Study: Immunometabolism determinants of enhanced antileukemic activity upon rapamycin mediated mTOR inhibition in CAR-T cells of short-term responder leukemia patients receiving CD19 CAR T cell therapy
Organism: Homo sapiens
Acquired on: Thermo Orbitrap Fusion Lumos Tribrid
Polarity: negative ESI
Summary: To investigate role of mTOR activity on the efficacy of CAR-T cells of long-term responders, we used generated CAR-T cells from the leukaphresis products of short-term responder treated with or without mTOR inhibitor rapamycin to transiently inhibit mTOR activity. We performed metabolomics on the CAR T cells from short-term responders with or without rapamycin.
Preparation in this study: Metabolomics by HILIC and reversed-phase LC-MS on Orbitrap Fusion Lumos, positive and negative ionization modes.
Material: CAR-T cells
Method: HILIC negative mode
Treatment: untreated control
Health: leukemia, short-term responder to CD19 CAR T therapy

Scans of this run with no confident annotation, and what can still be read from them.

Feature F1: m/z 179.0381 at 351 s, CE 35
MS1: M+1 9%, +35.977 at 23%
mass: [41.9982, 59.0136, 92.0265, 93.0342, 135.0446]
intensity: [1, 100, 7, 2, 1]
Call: By mass alone: 59.0136 C2H3O2-. Candidate ion formulas, none certain: C6H11O4S- 0.32.

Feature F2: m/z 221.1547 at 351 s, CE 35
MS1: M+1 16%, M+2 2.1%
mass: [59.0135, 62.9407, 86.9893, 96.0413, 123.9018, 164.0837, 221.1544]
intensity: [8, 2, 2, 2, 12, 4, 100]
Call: Best ion formula, uncertain: C14H21O2-.

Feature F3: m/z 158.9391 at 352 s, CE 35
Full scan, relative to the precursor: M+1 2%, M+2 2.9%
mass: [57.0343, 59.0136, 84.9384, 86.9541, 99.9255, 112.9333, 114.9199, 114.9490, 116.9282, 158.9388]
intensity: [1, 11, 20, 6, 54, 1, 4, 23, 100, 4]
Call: Reads as inorganic or metal-containing ion. Confidence 0.80.
